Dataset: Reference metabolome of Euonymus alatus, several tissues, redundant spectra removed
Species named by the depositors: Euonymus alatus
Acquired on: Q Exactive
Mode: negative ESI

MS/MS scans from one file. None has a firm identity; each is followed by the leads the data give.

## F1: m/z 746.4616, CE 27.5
746.461   100 C38H69NO11P- (precursor)
267.196   95 C16H27O3-
293.176   45 C17H25O4-
311.186   44 C17H27O5-
78.959   42 O3P-
255.233   30 C16H31O2-
140.012   15 C2H7NO4P-
275.165   14
249.186   12
196.038   10 C5H11NO5P-
490.220   9
152.995   7 C3H6O5P-
268.200   7
312.191   5
61.988   4
167.144   4
452.279   4
256.237   3
122.001   3
294.180   3
122.037   2
223.207   2
-> Ion formula probably C38H69NO11P-.

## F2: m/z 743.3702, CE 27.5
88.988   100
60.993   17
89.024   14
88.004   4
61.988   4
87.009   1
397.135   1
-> By mass alone: 89.024 C3H5O3-. Tentative formulas, best first: C46H51N2O7- (100% of fragment height). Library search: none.

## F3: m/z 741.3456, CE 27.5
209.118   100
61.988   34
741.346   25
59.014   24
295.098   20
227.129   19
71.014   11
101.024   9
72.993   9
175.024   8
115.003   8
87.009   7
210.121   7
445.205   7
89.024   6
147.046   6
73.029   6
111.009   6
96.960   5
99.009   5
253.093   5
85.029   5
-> By mass alone: 115.003 C4H3O4-, 111.009 C5H3O3-, 101.024 C4H5O3-, 99.009 C4H3O3-, 89.024 C3H5O3-, 87.009 C3H3O3-, 85.029 C4H5O2-, 73.029 C3H5O2-, 72.993 C2HO3-, 71.014 C3H3O2-, 59.014 C2H3O2-. No formula scored well. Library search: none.

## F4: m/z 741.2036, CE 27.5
579.150   100 C30H27O12-
741.203   79 C36H37O17- (precursor)
389.103   61
151.004   57
387.087   49 C23H15O6-
433.093   46 C24H17O8-
415.082   39 C24H15O7-
59.014   34 C2H3O2-
107.014   26
561.141   25 C30H25O11-
403.082   24
71.014   21 C3H3O2-
388.094   20
61.988   20
595.147   19 C30H27O13-
580.154   17
297.041   16 C16H9O6-
537.328   15
83.014   15 C4H3O2-
284.032   14
697.374   13
87.009   12 C3H3O3-
-> Ion formula probably C36H37O17-.

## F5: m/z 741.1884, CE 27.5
299.020   100
741.188   57 C32H37O20- (precursor)
271.025   50
462.080   21 C21H18O12-•
300.025   16
579.134   9
301.035   7
61.988   4
463.085   4
272.028   4
255.030   4
595.149   4
284.030   4
151.004   3
243.030   3
199.040   3
227.035   3
283.025   3
285.035   2
446.086   2
580.136   2
256.035   2
-> C32H37O20-; most likely C32H38O20 as [M-H]-. No structure assigned. Class: Flavonoids.
Possible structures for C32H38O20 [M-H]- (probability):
  Calabricoside A, CC1OC(OC2C(Oc3c(-c4ccc(O)c(O)c4)oc4cc(OC5OC(CO)C(O)C(O)C5O)cc(O)c4c3=O)OCC(O)C2O)C(O)C(O)C1O (21%)
  CC1OC(Oc2c(-c3ccc(O)c(O)c3)oc3cc(OC4OC(CO)C(O)C(O)C4O)cc(O)c3c2=O)C(OC2OCC(O)C(O)C2O)C(O)C1O (7%)
  other (72%)

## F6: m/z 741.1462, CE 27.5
121.030   100 C7H5O2-
165.019   73 C8H5O4-
357.062   10 C18H13O8-
741.146   6 C38H29O16- (precursor)
61.988   4
122.033   4
166.023   3
209.118   3
181.065   3
77.040   2
313.071   2
191.035   2
225.056   1
293.211   1
210.122   1
59.014   1
358.064   1
505.258   1
294.215   1
-> Tentatively O=C(O)c1ccc(C(=O)OCCOC(=O)c2ccc(C(=O)OCCOC(=O)c3ccc(C(=O)OCCOC(=O)c4ccc(C(=O)O)cc4)cc3)cc2)cc1 (C38H30O16, [M-H]-).
Possible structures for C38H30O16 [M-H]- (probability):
  O=C(O)c1ccc(C(=O)OCCOC(=O)c2ccc(C(=O)OCCOC(=O)c3ccc(C(=O)OCCOC(=O)c4ccc(C(=O)O)cc4)cc3)cc2)cc1 (56%)
  O=C(O)c1cccc(C(=O)OCCOC(=O)c2cccc(C(=O)OCCOC(=O)c3cccc(C(=O)OCCOC(=O)c4cccc(C(=O)O)c4)c3)c2)c1 (in silico) (3%)
  other (41%)

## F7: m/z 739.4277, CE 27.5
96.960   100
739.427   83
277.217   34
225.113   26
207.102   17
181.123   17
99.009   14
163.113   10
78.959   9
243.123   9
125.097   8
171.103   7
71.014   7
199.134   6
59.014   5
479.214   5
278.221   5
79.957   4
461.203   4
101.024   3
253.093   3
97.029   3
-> By mass alone: 163.113 C11H15O-, 125.097 C8H13O-, 99.009 C4H3O3-, 71.014 C3H3O2-, 59.014 C2H3O2-. No formula scored well. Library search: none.

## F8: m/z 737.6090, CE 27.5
459.384   100 C30H51O3-
277.217   40 C18H29O2-
460.387   19
279.233   16 C18H31O2-
78.959   6
278.221   5
61.988   4
152.996   2
653.294   1
195.139   1
196.142   1
59.014   1
701.346   1
-> Ion formula probably C48H81O5-.

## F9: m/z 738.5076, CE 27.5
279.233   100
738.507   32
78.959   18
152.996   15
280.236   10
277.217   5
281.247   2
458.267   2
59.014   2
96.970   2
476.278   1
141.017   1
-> The ion is C41H73NO8P-.

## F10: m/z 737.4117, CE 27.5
737.411   100 C39H61O13- (precursor)
197.118   90 C11H17O3-
277.217   34 C18H29O2-
59.014   7 C2H3O2-
61.988   6
198.121   6
71.014   6 C3H3O2-
179.107   5 C11H15O2-
241.108   5 C12H17O5-
69.034   5 C4H5O-
279.232   5
253.092   4
101.025   4 C4H5O3-
477.196   3
161.097   3
89.025   3
123.082   3
223.098   2
278.220   2
78.959   2
153.128   2
113.024   2
-> C39H61O13-; most likely C39H62O13 as [M-H]-. No structure assigned.

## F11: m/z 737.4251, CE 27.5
255.233   100 C16H31O2-
279.233   85 C18H31O2-
209.118   65 C12H17O3-
78.959   59 O3P-
61.988   49
277.218   23 C18H29O2-
152.996   21 C3H6O5P-
653.302   19
227.129   14 C12H19O4-
455.172   12
235.081   12
568.767   10
352.772   10
51.983   9
339.376   9
95.883   9
-> Ion formula probably C36H66O13P-.

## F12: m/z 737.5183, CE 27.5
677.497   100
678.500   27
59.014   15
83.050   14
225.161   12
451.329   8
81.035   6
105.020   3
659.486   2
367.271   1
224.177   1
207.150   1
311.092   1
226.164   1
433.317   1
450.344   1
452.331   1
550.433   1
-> Neutral losses: C2H4O2 to 677.497. By mass alone: 83.050 C5H7O-, 81.035 C5H5O-, 59.014 C2H3O2-. No formula scored well. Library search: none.

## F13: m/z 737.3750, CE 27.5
693.385   100 C37H57O12- (CO2 lost)
59.014   36 C2H3O2-
109.066   25 C7H9O-
61.988   23
694.388   22
71.014   18 C3H3O2-
101.024   9 C4H5O3-
649.396   9 C36H57O10- (C2O4 lost)
85.030   8 C4H5O2-
113.024   8 C5H5O3-
607.385   7 C34H55O9-
73.029   5 C3H5O2-
589.374   5
89.025   4
72.993   3
107.050   3
83.014   3
96.960   3
57.034   2
95.014   2
99.009   2
55.019   2
-> Ion formula probably C38H57O14-.

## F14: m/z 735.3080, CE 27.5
59.014   100 C2H3O2-
545.296   71
71.014   35 C3H3O2-
563.307   24 C27H47O12-
61.988   22
527.285   20
135.030   20 C4H7O5-
101.024   18 C4H5O3-
113.025   17 C5H5O3-
605.318   17 C29H49O13-
85.030   16 C4H5O2-
87.009   14 C3H3O3-
295.097   14
125.024   12 C6H5O3-
546.302   11
89.024   8 C3H5O3-
83.014   8 C4H3O2-
587.308   7 C29H47O12-
73.029   7 C3H5O2-
72.993   7 C2HO3-
143.035   7 C6H7O4-
99.009   5 C4H3O3-
-> Ion formula probably C33H51O18-.

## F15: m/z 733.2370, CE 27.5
733.234   100 C35H41O17- (precursor)
673.215   45 C33H37O15- (C2H4O2 lost)
59.014   28 C2H3O2-
61.988   18
587.181   12
674.216   12
571.144   10
658.193   9 C32H34O15-•
70.052   9
469.117   9 C24H21O10-
543.154   9 C27H27O12-
483.130   8 C25H23O10-
644.210   7
470.125   7
484.138   7 C25H24O10-•
70.048   6
88.988   6 C2HO4-
71.014   5 C3H3O2-
544.154   5
72.993   5 C2HO3-
557.128   4
331.220   4
-> Ion formula probably C35H41O17-.

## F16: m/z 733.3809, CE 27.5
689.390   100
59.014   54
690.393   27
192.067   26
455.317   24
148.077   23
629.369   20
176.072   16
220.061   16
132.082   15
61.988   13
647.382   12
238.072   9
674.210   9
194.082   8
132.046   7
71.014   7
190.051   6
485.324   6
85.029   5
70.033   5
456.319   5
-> Neutral losses: C3H2O3 to 647.382. By mass alone: 85.029 C4H5O2-, 71.014 C3H3O2-, 59.014 C2H3O2-. No formula scored well. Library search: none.

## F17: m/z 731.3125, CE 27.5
163.040   100 C9H7O3-
119.050   94 C8H7O-
325.093   15 C15H17O8-
164.043   11
120.054   9
326.096   3
165.045   2
327.098   1
-> Ion formula probably C34H51O17-.

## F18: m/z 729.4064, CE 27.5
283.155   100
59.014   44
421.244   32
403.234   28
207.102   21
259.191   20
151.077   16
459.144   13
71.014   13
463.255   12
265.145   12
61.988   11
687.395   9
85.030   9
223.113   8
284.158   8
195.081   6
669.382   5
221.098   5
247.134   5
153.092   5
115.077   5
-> By mass alone: 85.030 C4H5O2-, 71.014 C3H3O2-, 59.014 C2H3O2-. No formula scored well. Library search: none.

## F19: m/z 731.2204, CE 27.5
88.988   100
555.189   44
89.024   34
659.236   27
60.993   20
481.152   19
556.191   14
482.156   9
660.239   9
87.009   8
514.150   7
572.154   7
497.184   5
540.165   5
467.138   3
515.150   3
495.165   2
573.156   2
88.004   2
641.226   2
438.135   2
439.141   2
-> Neutral losses: C6H8O6 to 555.189. By mass alone: 89.024 C3H5O3-, 87.009 C3H3O3-. Commonly read as 89.024 (lactate), though other structures fit. No formula scored well. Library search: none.

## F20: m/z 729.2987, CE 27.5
163.040   100 C9H7O3-
119.050   88 C8H7O-
325.093   18 C15H17O8-
164.043   5
120.054   4
326.096   2
299.019   2
300.023   1
301.026   1
-> Ion formula probably C34H49O17-.

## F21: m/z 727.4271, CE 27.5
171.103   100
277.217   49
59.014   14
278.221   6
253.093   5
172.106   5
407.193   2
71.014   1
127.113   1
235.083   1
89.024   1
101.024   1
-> Tentative formulas, best first: C38H63O13- (86% of fragment height). Under C38H63O13-: main product ions: 277.217 C18H29O2-, 253.093 C9H17O8-, 171.103 C9H15O3-, 59.014 C2H3O2-. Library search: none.

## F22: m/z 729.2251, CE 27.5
223.061   100 C11H11O5-
165.019   48 C8H5O4-
449.145   46 C22H25O10-
195.066   46 C10H11O4-
208.038   36 C10H8O5-•
180.043   33 C9H8O4-•
225.077   32 C11H13O5-
149.024   27 C8H5O3-
164.048   18 C9H8O3-•
193.014   18 C9H5O5-
729.222   16 C32H41O19- (precursor)
61.988   12
567.171   12 C26H31O14-
179.035   9 C9H7O4-
210.053   9
163.040   8 C9H7O3-
179.071   8 C10H11O3-
450.150   7
152.012   7
137.025   6 C7H5O3-
224.064   6
71.014   6 C3H3O2-
-> Ion formula probably C32H41O19-.
